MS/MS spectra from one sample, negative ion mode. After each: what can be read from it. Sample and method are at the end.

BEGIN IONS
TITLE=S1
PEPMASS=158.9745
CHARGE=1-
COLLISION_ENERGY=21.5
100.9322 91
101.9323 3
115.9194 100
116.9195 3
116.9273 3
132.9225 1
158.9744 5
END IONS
Likely inorganic or metal-containing ion. Confidence 0.80. tR 268 s.

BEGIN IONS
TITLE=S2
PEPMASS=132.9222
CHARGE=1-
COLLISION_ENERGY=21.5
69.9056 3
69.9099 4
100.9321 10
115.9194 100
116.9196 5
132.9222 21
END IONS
Likely inorganic or metal-containing ion. A better scan would help confirm this. Confidence 0.78. tR 268 s.

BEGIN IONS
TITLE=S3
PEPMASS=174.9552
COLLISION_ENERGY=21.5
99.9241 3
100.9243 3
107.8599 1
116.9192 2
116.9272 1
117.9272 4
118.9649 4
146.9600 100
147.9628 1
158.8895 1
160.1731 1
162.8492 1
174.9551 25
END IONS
Likely inorganic or metal-containing ion. Confidence 0.80. tR 268 s.

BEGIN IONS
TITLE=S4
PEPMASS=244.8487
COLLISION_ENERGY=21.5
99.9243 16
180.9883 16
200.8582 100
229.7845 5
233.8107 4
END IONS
Likely inorganic or metal-containing ion. A better scan would help confirm this. Confidence 0.78. tR 269 s.

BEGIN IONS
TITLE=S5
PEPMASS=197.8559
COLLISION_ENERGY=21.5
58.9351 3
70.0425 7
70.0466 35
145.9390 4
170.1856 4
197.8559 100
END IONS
Likely inorganic or metal-containing ion. A better scan would help confirm this. Confidence 0.78. tR 269 s.

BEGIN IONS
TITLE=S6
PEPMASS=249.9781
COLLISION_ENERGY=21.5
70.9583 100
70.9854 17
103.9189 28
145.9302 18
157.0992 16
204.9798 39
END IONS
Likely inorganic or metal-containing ion. Confidence 0.65. The spectrum may be mixed. tR 269 s.

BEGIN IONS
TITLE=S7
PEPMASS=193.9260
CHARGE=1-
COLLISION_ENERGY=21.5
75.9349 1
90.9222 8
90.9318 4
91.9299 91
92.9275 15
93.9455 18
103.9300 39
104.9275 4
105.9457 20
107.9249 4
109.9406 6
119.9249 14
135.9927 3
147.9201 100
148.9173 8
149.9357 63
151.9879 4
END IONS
Likely inorganic or metal-containing ion. Confidence 0.80. tR 270 s.

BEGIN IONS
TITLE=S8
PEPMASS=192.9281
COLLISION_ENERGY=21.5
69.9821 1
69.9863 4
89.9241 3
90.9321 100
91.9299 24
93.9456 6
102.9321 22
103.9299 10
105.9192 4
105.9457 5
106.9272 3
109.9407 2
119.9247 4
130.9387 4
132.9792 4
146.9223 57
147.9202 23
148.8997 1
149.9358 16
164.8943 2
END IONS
Likely inorganic or metal-containing ion. Confidence 0.80. tR 270 s.

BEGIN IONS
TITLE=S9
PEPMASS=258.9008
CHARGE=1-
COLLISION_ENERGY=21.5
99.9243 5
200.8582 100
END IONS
Likely inorganic or metal-containing ion. A better scan would help confirm this. Confidence 0.78. tR 270 s.

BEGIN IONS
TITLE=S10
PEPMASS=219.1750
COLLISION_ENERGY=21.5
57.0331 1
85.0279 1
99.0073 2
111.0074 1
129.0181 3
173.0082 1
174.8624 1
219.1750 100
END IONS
Likely inorganic or metal-containing ion. A better scan would help confirm this. Confidence 0.78. tR 270 s.

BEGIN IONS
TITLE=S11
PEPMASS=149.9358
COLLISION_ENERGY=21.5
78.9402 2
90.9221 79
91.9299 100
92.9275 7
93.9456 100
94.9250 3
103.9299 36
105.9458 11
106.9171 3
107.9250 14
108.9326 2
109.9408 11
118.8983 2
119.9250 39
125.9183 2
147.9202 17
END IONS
Likely inorganic or metal-containing ion. Confidence 0.80. tR 270 s.

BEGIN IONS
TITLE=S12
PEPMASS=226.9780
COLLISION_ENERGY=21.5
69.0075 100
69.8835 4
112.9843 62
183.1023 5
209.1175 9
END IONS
Likely inorganic or metal-containing ion. A better scan would help confirm this. Confidence 0.78. tR 271 s.

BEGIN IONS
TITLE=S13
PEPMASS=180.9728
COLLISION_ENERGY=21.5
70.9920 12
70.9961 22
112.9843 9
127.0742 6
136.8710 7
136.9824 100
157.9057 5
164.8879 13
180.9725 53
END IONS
Likely inorganic or metal-containing ion. Confidence 0.80. tR 271 s.

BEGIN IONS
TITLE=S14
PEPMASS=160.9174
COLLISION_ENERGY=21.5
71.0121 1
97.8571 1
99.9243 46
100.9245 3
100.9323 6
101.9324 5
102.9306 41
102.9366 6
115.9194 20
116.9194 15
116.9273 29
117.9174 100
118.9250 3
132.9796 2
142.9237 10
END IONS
Likely inorganic or metal-containing ion. Confidence 0.80. The spectrum may be mixed. tR 271 s.

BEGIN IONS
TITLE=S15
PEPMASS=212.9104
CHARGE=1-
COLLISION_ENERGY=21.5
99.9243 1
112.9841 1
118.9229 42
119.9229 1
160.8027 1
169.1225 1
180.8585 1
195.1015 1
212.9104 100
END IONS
Likely inorganic or metal-containing ion. Confidence 0.80. tR 271 s.

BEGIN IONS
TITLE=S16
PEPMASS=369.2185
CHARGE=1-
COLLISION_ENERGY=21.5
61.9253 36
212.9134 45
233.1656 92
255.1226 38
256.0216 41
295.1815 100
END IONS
Ion formula probably C22H29N2O3-. A better scan would help confirm this. Confidence 0.69. tR 271 s.
Peaks: 233.1656: C14H21N2O-; 295.1815: C19H23N2O- (loss of C3H6O2)

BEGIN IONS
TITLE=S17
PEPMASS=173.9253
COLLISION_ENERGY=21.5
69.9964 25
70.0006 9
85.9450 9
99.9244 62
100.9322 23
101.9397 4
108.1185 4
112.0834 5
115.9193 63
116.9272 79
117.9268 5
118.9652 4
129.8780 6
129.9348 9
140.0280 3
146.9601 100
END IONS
Likely inorganic or metal-containing ion. Confidence 0.80. tR 272 s.

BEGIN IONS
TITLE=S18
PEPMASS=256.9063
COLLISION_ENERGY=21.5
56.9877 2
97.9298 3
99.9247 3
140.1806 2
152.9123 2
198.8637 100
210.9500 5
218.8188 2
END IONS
Likely inorganic or metal-containing ion. A better scan would help confirm this. Confidence 0.78. tR 272 s.

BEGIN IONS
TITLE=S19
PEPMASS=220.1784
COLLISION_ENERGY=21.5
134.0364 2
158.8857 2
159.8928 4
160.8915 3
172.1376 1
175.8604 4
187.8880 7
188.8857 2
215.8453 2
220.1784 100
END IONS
Likely inorganic or metal-containing ion. Confidence 0.80. tR 272 s.

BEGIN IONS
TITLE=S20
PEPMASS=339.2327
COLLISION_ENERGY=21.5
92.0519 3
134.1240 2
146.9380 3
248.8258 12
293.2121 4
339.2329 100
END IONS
Composition C23H31O2-; not identified further. A better scan would help confirm this. tR 272 s.

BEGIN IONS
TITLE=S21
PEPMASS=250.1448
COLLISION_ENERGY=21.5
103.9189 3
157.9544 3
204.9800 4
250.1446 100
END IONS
Likely inorganic or metal-containing ion. A better scan would help confirm this. Confidence 0.78. The spectrum may be mixed. tR 272 s.

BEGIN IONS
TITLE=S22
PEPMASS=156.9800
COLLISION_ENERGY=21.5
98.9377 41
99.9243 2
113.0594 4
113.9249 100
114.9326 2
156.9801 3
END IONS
Likely inorganic or metal-containing ion. Confidence 0.80. tR 273 s.

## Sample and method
Organism: Solanum lycopersicum
Acquired on: Thermo Q Exactive Plus Orbitrap
Run details: method: C30 reversed phase, negative mode; material: roots; strain: Moneymaker; extract: isopropanol/chloroform/methanol lipid extraction; treatment: hypoxia (48 h waterlogging); chromatography: Reversed phase; Thermo Accucore C30 (150 x 2.1mm,2.6um)
Data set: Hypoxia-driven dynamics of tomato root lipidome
